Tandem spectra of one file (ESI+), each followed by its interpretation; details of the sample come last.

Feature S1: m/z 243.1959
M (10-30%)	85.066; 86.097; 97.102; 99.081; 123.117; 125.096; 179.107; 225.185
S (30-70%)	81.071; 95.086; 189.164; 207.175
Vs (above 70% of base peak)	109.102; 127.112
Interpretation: Precursor loses H2O to 225.185, 2 H2O to 207.175, 3 H2O to 189.164. Small ions: 127.112 C8H15O+, 125.096 C8H13O+, 123.117 C9H15+, 109.102 C8H13+, 99.081 C6H11O+, 97.102 C7H13+, 95.086 C7H11+, 85.066 C5H9O+, 81.071 C6H9+. No formula scored well. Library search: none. RT = 862 s

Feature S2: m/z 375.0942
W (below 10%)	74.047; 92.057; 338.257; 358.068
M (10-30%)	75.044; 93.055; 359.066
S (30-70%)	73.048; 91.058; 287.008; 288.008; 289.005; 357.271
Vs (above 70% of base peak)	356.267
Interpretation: Small ions: 93.055 C3H9O3+, 75.044 C3H7O2+. No formula scored well. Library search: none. RT = 851 s

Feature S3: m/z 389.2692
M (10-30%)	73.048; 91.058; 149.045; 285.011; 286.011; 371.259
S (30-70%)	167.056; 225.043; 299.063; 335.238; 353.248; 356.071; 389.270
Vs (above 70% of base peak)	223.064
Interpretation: Reads as siloxane background ion. Confidence 0.95. RT = 863 s

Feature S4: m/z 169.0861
M (10-30%)	113.060 [C6H9O2+]; 169.087 [C9H13O3+ precursor]
S (30-70%)	69.071 [C5H9+]; 81.071 [C6H9+]; 85.029 [C4H5O2+]; 93.071 [C7H9+]; 95.086 [C7H11+]; 123.081 [C8H11O+]; 133.102; 151.112
Vs (above 70% of base peak)	107.086 [C8H11+]; 109.065 [C7H9O+]; 109.102; 123.117
Interpretation: Likely formula C9H12O3 ([M+H]+, ion C9H13O3+). Confidence 0.78. RT = 851 s

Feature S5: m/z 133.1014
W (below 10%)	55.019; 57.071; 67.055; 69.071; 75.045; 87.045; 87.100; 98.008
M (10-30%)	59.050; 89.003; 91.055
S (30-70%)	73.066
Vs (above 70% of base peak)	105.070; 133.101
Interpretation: Ion formula C10H13+; adduct and structure open. RT = 868 s

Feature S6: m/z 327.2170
S (30-70%)	81.071 [C6H9+]; 89.060; 93.071 [C7H9+]; 107.086 [C8H11+]; 109.102 [C8H13+]; 133.102 [C10H13+]; 135.117 [C10H15+]; 263.201 [C17H27O2+]
Vs (above 70% of base peak)	95.086 [C7H11+]; 98.985; 121.102 [C9H13+]; 123.081 [C8H11O+]; 273.186 [C18H25O2+]; 291.196 [C18H27O3+]
Interpretation: Likely formula C18H30O5 ([M+H]+, ion C18H31O5+). Confidence 0.80. RT = 867 s

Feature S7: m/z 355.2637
M (10-30%)	95.086 [C7H11+]; 105.070 [C8H9+]; 107.086 [C8H11+]; 133.102 [C10H13+]; 147.117 [C11H15+]; 161.133 [C12H17+]; 213.164 [C16H21+]
S (30-70%)	73.048; 81.071 [C6H9+]; 145.102 [C11H13+]; 159.117 [C12H15+]
Vs (above 70% of base peak)	91.058; 285.010; 355.264 [C24H35O2+ precursor]
Interpretation: Ion formula C24H35O2+; adduct and structure open. Possibly formed in the source. Confidence 1.00. RT = 864 s

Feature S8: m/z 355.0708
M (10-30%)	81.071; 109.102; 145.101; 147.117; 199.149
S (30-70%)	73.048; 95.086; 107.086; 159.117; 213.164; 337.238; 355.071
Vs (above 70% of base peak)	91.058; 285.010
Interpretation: Small ions: 147.117 C11H15+, 145.101 C11H13+, 109.102 C8H13+, 107.086 C8H11+, 95.086 C7H11+, 81.071 C6H9+. No formula scored well. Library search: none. RT = 853 s

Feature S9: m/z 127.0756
W (below 10%)	57.034 [C3H5O+]; 57.071 [C4H9+]; 79.055 [C6H7+]; 81.034; 83.050; 85.065 [C5H9O+]; 109.029; 127.076 [C7H11O2+ precursor]
M (10-30%)	67.055 [C5H7+]; 69.071 [C5H9+]; 71.050 [C4H7O+]; 81.071 [C6H9+]; 109.065 [C7H9O+]
Vs (above 70% of base peak)	109.102
Interpretation: Likely formula C7H10O2 ([M+H]+, ion C7H11O2+). Confidence 0.88. RT = 853 s

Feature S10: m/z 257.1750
M (10-30%)	67.055 [C5H7+]; 75.027; 81.071 [C6H9+]; 93.070 [C7H9+]; 95.086 [C7H11+]; 121.102 [C9H13+]; 123.081 [C8H11O+]; 137.096 [C9H13O+]; 161.133 [C12H17+]
S (30-70%)	119.086 [C9H11+]; 175.148 [C13H19+]; 185.133 [C14H17+]; 203.144 [C14H19O+]
Vs (above 70% of base peak)	221.154 [C14H21O2+]
Interpretation: A weak lead: FA 14:2;O2, C14H24O4, [M+H]+. Confidence 0.64. RT = 856 s

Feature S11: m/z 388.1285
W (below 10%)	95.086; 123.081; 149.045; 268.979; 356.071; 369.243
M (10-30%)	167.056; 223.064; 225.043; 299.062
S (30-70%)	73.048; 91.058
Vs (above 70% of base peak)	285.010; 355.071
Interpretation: Reads as siloxane background ion. Confidence 0.95. RT = 863 s

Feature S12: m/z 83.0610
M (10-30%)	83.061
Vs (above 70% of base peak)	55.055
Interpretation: Likely formula C4H6N2 ([M+H]+, ion C4H7N2+). RT = 865 s

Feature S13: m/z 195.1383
M (10-30%)	69.071 [C5H9+]
S (30-70%)	93.070 [C7H9+]; 95.086 [C7H11+]; 107.086 [C8H11+]; 121.102 [C9H13+]; 123.117 [C9H15+]; 145.029; 149.133 [C11H17+]; 177.128 [C12H17O+]; 195.138 [C12H19O2+ precursor]
Vs (above 70% of base peak)	81.071 [C6H9+]; 135.117 [C10H15+]; 177.055; 177.164
Interpretation: Ion formula C12H19O2+; adduct and structure open. Confidence 1.00. RT = 869 s

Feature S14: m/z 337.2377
M (10-30%)	81.071 [C6H9+]; 95.086 [C7H11+]; 107.086 [C8H11+]; 109.065 [C7H9O+]; 109.102 [C8H13+]; 121.102 [C9H13+]; 123.081 [C8H11O+]; 139.112 [C9H15O+]; 165.092 [C10H13O2+]; 283.170; 301.217 [C20H29O2+]
S (30-70%)	163.076 [C10H11O2+]; 301.181
Vs (above 70% of base peak)	319.192
Interpretation: Likely formula C20H32O4 ([M+H]+, ion C20H33O4+). Confidence 0.81. RT = 851 s

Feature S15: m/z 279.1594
W (below 10%)	93.070 [C7H9+]; 121.102 [C9H13+]; 123.117 [C9H15+]; 147.117 [C11H15+]; 219.058; 243.139 [C16H19O2+]; 261.149 [C16H21O3+]
M (10-30%)	57.071 [C4H9+]; 67.055 [C5H7+]; 81.071 [C6H9+]; 95.086 [C7H11+]; 109.102 [C8H13+]; 279.158 [C16H23O4+ precursor]
Vs (above 70% of base peak)	149.024 [C8H5O3+]
Interpretation: Tentatively Dibutyl phthalate, CCCCOC(=O)c1ccccc1C(=O)OCCCC or a related isomer (C16H22O4, [M+H]+). Likely class: Benzene and substituted derivatives. Confidence 0.64. RT = 855 s.
Structure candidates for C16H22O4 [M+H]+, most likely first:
Dibutyl phthalate, CCCCOC(=O)c1ccccc1C(=O)OCCCC, p=64%
Diisobutyl phthalate, CC(C)COC(=O)c1ccccc1C(=O)OCC(C)C, p=6%
not listed, p=30%

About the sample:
Source: Mus musculus
Mass spectrometer: Q-Exactive
Preparation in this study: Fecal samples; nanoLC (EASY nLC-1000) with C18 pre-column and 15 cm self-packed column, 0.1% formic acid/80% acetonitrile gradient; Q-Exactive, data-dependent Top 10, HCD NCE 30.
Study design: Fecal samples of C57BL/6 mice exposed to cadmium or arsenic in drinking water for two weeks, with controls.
Medium: drinking water
Time: 2 weeks exposure
Material: feces
Strain: C57BL/6
Method: nanoLC Q-Exactive positive DDA
Dataset: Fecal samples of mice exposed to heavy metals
